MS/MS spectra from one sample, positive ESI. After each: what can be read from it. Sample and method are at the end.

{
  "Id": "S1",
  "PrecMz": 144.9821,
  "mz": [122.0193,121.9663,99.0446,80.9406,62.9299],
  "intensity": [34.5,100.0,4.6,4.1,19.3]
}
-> Reads as inorganic or metal-containing ion. Estimated probability 0.80. RT 428 s.

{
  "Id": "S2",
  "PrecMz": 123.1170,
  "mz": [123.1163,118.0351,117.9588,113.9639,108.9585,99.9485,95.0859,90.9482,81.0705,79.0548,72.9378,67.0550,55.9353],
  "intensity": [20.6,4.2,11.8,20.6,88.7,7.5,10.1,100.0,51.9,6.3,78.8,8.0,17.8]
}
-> Best ion formula, uncertain: C9H15+. This spectrum alone may not be enough to confirm it. RT 1274 s.

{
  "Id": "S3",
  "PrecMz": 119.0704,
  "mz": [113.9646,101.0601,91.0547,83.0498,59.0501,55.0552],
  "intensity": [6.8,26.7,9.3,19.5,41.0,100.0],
  "annotation": ["","C5H9O2+","","C5H7O+","C3H7O+","C4H7+"]
}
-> Tentatively 5-hydroxypentanoic acid, O=C(O)CCCCO (C5H10O3, [M+H]+). Estimated probability 0.59. RT 287 s.
Ranked candidates for C5H10O3 [M+H]+: 59% 5-hydroxypentanoic acid, O=C(O)CCCCO; 8% 4-Hydroxyisovaleric acid, CC(CO)CC(=O)O; 3% 3-Hydroxy-2-methyl-[S-(R,R)]-butanoic acid, CC(O)C(C)C(=O)O; 30% other

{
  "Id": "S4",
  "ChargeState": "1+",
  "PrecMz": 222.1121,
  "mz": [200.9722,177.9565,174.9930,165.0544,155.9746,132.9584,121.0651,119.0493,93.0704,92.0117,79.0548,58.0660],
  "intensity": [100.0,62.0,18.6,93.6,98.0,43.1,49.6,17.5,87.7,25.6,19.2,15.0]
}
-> Best ion formula, uncertain: C12H16NO3+. This spectrum alone may not be enough to confirm it. Much of the strong signal is not assigned to this ion. RT 1546 s.

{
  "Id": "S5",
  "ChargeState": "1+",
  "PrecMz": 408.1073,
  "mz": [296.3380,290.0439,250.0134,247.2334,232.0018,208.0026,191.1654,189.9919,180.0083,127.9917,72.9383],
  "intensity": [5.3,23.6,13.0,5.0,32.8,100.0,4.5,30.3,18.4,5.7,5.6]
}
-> No formula scored well. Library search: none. RT 287 s.

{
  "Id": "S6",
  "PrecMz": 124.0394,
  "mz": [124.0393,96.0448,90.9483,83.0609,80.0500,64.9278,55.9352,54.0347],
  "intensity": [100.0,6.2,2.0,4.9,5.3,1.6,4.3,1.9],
  "annotation": ["C6H6NO2+ precursor","C5H6NO+","","","C5H6N+","","","C3H4N+"]
}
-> Ion C6H6NO2+, likely [M+H]+ of C6H5NO2; structure open. Estimated probability 0.84. RT 1214 s.
Ranked candidates for C6H5NO2 [M+H]+: 19% nicotinic acid, O=C(O)c1cccnc1; 3% Isonicotinic acid, O=C(O)c1ccncc1; 78% other

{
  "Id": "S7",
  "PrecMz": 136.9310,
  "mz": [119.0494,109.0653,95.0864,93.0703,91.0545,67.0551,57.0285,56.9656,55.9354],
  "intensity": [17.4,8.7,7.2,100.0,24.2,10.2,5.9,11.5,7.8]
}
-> Losses from the precursor: HPO3 to 56.9656. No formula scored well. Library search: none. RT 992 s.

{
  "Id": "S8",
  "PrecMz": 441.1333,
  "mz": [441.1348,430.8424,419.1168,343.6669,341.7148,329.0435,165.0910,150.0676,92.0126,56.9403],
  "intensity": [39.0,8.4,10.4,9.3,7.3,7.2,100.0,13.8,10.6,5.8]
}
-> Candidate ion formulas, none certain: C27H21O6+ 0.35. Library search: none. RT 1176 s.

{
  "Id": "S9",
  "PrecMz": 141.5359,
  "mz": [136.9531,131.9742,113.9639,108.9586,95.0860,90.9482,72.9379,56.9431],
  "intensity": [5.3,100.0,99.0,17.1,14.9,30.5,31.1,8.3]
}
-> Reads as inorganic or metal-containing ion. Estimated probability 0.65. RT 640 s.

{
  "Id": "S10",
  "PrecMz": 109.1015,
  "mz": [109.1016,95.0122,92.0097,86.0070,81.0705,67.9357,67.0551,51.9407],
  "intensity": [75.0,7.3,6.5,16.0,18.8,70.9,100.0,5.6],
  "annotation": ["C8H13+ precursor","","","","C6H9+","","C5H7+",""]
}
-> Ion C8H13+, likely [M+H-H2O]+ of C8H14O; structure open. This scan alone may not settle the call. Estimated probability 0.76. RT 832 s.

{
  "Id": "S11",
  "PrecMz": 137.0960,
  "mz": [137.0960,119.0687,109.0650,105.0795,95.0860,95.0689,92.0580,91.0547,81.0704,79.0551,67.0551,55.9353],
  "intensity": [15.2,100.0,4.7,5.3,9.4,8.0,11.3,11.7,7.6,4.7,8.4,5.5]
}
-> Composition C9H13O+; not identified further. This scan alone may not settle the call. RT 902 s.

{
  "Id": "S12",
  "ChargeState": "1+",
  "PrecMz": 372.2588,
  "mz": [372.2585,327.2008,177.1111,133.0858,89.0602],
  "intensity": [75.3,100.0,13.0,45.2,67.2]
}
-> Ion C16H38NO8+, likely [M+NH4]+ of C16H34O8; structure open. RT 456 s.

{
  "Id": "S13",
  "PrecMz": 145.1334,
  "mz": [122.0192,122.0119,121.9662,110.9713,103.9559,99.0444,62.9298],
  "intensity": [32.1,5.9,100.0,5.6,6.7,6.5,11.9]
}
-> Best ion formula, uncertain: C7H17N2O+. This spectrum alone may not be enough to confirm it. Much of the strong signal is not assigned to this ion. RT 304 s.

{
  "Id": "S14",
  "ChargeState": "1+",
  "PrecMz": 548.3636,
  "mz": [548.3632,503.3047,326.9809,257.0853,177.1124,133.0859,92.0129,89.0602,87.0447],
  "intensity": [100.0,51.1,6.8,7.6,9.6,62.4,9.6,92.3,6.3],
  "annotation": ["C24H54NO12+ precursor","","","","C8H17O4+","C6H13O3+","","C4H9O2+","C4H7O2+"]
}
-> Ion C24H54NO12+, likely [M+NH4]+ of C24H50O12; structure open. Class: Organooxygen compounds. Estimated probability 0.77. RT 621 s.
Ranked candidates for C24H50O12 [M+NH4]+: 17% CCOCCOCCOCCOCCOCCOCCOCCOCCOCCOCCOCCO (in silico); 83% other

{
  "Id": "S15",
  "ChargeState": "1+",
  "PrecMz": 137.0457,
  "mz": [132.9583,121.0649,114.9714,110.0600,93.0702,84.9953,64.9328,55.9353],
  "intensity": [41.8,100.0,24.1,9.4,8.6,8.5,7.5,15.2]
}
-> Best ion formula, uncertain: C5H5N4O+. This spectrum alone may not be enough to confirm it. Much of the strong signal is not assigned to this ion. RT 204 s.

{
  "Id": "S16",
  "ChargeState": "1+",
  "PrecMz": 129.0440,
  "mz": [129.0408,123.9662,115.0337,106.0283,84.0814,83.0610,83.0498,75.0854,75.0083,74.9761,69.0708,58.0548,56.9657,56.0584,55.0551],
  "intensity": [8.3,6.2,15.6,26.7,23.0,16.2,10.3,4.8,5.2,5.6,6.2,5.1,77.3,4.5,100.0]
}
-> By mass alone: 83.0498 C5H7O+, 75.0083 C2H3O3+. No formula scored well. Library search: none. RT 286 s.

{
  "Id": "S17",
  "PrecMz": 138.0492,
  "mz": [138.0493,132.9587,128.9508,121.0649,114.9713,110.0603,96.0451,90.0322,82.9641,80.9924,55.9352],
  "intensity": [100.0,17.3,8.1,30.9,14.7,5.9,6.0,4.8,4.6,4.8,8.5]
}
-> No formula scored well. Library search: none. RT 193 s.

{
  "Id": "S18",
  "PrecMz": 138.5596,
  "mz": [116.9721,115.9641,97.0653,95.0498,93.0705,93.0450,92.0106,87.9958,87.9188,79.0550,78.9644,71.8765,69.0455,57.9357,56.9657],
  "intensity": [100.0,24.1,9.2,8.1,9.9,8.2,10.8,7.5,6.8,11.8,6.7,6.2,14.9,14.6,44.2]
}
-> No formula scored well. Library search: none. RT 652 s.

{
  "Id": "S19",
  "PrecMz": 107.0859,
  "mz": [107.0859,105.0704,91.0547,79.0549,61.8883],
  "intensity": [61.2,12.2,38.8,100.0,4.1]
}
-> Losses from the precursor: C2H4 to 79.0549. By mass alone: 105.0704 C8H9+, 91.0547 C7H7+, 79.0549 C6H7+. No formula scored well. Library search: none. RT 651 s.

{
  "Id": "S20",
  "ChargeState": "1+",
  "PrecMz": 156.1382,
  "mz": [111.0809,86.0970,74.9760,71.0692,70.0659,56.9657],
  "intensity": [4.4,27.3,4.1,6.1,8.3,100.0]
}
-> Best ion formula, uncertain: C9H18NO+. Much of the strong signal is not assigned to this ion. RT 285 s.

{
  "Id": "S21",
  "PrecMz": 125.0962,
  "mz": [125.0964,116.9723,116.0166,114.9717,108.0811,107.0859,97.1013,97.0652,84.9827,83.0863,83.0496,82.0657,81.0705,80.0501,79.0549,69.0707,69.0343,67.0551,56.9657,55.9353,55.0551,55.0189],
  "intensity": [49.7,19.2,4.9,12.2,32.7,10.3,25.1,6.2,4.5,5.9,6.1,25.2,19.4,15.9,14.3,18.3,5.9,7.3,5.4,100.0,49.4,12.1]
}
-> Composition C8H13O+; not identified further. RT 226 s.

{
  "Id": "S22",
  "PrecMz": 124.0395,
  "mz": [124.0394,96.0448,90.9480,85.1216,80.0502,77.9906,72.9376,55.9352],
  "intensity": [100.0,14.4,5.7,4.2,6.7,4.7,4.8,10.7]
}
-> Tentatively nicotinic acid, O=C(O)c1cccnc1 (C6H5NO2, [M+H]+). RT 614 s.

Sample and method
Mass spectrometer: Q Exactive
Method: iterative inclusion list acquisition
Material: sewage sludge
Study: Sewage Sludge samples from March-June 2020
